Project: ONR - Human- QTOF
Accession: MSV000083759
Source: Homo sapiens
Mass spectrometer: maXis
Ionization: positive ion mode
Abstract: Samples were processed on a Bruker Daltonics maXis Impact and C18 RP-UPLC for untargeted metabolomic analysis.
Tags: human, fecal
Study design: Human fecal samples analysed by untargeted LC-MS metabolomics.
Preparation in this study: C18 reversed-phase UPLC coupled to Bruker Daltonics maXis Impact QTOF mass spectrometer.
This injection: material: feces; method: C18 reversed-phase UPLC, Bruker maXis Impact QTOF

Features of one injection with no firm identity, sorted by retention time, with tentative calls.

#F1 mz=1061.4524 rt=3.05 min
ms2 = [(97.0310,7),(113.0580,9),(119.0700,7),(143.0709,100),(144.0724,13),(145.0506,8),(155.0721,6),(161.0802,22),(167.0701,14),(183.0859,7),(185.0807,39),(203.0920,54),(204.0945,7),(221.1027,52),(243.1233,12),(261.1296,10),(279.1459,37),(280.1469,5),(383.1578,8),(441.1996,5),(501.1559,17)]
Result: Low-mass fragments fit 143.0709 C7H11O3+, 119.0700 C5H11O3+.

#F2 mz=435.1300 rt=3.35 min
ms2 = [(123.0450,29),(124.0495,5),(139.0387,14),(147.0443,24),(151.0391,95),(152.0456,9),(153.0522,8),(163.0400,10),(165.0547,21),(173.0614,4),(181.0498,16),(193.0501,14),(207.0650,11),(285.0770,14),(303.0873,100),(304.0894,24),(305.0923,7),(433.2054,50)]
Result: Ion C21H23O10+, likely [M+H]+ of C21H22O10; structure open.
Structure candidates for C21H22O10 [M+H]+, most likely first: OCC1OC2(Cc3c(cc(O)c4c3OC(c3ccc(O)c(O)c3)C(O)C4)O2)C(O)C1O: 10%; Oc1ccc(C2Oc3c(c(O)cc4c3CC3(OCC(O)C(O)C3O)O4)CC2O)cc1O: 8%; something else: 82%
Peak formulas, by exact mass: 303.0873: C16H15O6+; 285.0770: C16H13O5+; 207.0650: C11H11O4+; 193.0501: C10H9O4+; 181.0498: C9H9O4+; 165.0547: C9H9O3+; 163.0400: C9H7O3+; 151.0391: C8H7O3+; 147.0443: C9H7O2+; 139.0387: C7H7O3+; 123.0450: C7H7O2+

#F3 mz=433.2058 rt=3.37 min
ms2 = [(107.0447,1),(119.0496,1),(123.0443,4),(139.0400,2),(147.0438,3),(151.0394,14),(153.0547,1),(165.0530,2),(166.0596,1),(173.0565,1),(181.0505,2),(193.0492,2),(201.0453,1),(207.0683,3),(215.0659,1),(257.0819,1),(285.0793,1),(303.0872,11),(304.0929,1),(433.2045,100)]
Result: Low-mass fragments fit 173.0565 C6H9N2O4+, 153.0547 C8H9O3+, 123.0443 C7H7O2+.

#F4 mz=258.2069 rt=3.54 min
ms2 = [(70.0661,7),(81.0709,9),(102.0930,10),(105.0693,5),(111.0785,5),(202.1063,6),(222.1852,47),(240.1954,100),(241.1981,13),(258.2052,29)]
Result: Ion formula probably C14H28NO3+. This scan alone may not settle the call.
Peak formulas, by exact mass: 258.2052: precursor; 240.1954: C14H26NO2+ (H2O lost); 222.1852: C14H24NO+ (2 H2O lost); 105.0693: C8H9+; 81.0709: C6H9+; 70.0661: C4H8N+

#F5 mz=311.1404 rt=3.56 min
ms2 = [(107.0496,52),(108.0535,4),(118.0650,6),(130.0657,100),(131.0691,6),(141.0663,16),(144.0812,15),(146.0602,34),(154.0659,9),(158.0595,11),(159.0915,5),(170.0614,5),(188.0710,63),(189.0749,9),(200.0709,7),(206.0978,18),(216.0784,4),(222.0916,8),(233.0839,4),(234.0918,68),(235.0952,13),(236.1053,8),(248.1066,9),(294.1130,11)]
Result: Tentatively O=C(O)C(Cc1c[nH]c2ccccc12)NCc1ccc(O)cc1 or a related isomer (C18H18N2O3, [M+H]+).
Structure candidates for C18H18N2O3 [M+H]+, most likely first: O=C(O)C(Cc1c[nH]c2ccccc12)NCc1ccc(O)cc1: 28%; O=C(O)C(Cc1c[nH]c2ccccc12)NCc1ccccc1O: 4%; something else: 68%
Peak formulas, by exact mass: 294.1130: C18H16NO3+ (NH3 lost); 248.1066: C17H14NO+ (CH5NO2 lost); 234.0918: C16H12NO+ (C2H7NO2 lost); 222.0916: C15H12NO+ (C3H7NO2 lost); 206.0978: C15H12N+; 200.0709: C12H10NO2+; 188.0710: C11H10NO2+; 170.0614: C11H8NO+; 159.0915: C10H11N2+; 158.0595: C10H8NO+; 154.0659: C11H8N+; 146.0602: C9H8NO+; 144.0812: C10H10N+; 141.0663: C6H9N2O2+; 130.0657: C9H8N+; 118.0650: C8H8N+; 107.0496: C7H7O+

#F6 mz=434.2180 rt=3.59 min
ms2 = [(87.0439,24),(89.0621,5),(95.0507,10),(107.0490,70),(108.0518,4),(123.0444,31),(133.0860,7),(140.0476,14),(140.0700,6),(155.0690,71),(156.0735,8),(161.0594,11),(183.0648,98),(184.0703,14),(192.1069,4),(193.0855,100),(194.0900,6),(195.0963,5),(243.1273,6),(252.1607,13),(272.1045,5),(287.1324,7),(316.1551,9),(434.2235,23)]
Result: Low-mass fragments fit 133.0860 C6H13O3+, 123.0444 C7H7O2+, 87.0439 C4H7O2+.

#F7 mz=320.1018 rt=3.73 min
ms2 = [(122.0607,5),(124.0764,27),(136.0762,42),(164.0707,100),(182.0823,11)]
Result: Low-mass fragments fit 136.0762 C8H10NO+, 124.0764 C7H10NO+.

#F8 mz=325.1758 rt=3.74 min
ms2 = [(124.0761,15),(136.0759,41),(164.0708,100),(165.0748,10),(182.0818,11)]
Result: Ion formula probably C16H25N2O5+. This spectrum alone may not be enough to confirm it.
Peak formulas, by exact mass: 182.0818: C9H12NO3+; 164.0708: C9H10NO2+; 136.0759: C8H10NO+; 124.0761: C7H10NO+

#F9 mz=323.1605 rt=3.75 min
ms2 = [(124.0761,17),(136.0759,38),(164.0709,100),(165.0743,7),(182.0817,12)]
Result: Ion formula probably C16H23N2O5+.
Peak formulas, by exact mass: 182.0817: C9H12NO3+; 164.0709: C9H10NO2+; 136.0759: C8H10NO+; 124.0761: C7H10NO+

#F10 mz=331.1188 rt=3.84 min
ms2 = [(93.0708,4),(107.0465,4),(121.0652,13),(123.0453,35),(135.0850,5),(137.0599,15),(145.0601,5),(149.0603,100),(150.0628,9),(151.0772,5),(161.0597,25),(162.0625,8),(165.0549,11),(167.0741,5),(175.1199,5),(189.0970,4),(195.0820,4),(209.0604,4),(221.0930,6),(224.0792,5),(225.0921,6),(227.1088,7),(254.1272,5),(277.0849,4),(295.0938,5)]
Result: Ion formula probably C18H19O6+.
Peak formulas, by exact mass: 225.0921: C15H13O2+; 209.0604: C14H9O2+; 165.0549: C9H9O3+; 161.0597: C10H9O2+; 149.0603: C9H9O2+; 137.0599: C8H9O2+; 123.0453: C7H7O2+; 121.0652: C8H9O+; 93.0708: C7H9+

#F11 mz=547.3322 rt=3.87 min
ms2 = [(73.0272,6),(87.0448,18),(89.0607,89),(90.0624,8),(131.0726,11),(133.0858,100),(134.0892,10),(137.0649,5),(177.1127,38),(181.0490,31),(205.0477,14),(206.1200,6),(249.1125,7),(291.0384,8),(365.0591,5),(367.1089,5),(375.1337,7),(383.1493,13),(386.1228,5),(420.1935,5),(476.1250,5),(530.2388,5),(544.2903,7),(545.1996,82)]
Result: Likely dodecaethylene glycol, OCCOCCOCCOCCOCCOCCOCCOCCOCCOCCOCCOCCO (C24H50O13, [M+H]+). Class: Organooxygen compounds.
Structure candidates for C24H50O13 [M+H]+, most likely first: dodecaethylene glycol, OCCOCCOCCOCCOCCOCCOCCOCCOCCOCCOCCOCCO: 74%; OCCOCCOCCOCCOCCOCCCCOCCOCCOCCOCCOCCOO: 4%; something else: 22%
Peak formulas, by exact mass: 249.1125: C14H17O4+; 181.0490: C9H9O4+; 177.1127: C8H17O4+; 133.0858: C6H13O3+; 89.0607: C4H9O2+; 87.0448: C4H7O2+

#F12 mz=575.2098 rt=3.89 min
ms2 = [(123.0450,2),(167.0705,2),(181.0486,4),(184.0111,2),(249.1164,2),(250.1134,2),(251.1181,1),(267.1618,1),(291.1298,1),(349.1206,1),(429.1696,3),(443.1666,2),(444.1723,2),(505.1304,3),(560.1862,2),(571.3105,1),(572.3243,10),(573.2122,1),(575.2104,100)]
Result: Ion formula probably C27H36NaO12+. This scan alone may not settle the call.

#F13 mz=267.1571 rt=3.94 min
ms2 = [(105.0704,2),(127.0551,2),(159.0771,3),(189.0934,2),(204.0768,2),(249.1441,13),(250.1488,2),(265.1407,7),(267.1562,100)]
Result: Ion formula probably C13H24NaO4+. This scan alone may not settle the call.

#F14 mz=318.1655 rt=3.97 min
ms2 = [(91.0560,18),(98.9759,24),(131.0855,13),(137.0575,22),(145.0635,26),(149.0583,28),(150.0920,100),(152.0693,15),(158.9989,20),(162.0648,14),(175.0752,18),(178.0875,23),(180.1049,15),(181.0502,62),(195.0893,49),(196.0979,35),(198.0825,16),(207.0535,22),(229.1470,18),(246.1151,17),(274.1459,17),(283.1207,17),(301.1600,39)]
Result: Low-mass fragments fit 150.0920 C9H12NO+.

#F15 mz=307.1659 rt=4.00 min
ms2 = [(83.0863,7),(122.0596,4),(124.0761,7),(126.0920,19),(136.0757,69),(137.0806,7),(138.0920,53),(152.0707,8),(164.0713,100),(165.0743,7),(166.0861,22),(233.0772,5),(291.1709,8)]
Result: Candidate ion formulas, none certain: C16H23N2O4+ 0.61. The first would be C16H22N2O4 as [M+H]+. Assuming C16H23N2O4+: assigned ions: 166.0861 C9H12NO2+, 164.0713 C9H10NO2+, 152.0707 C8H10NO2+, 138.0920 C8H12NO+, 136.0757 C8H10NO+, 126.0920 C7H12NO+, 124.0761 C7H10NO+, 122.0596 C7H8NO+, 83.0863 C6H11+.

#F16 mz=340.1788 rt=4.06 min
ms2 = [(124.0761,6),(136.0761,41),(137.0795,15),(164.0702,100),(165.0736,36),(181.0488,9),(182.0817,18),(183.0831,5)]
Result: Candidate ion formulas, none certain: C14H30NO6S+ 0.21. Low-mass fragments fit 136.0761 C8H10NO+, 124.0761 C7H10NO+.
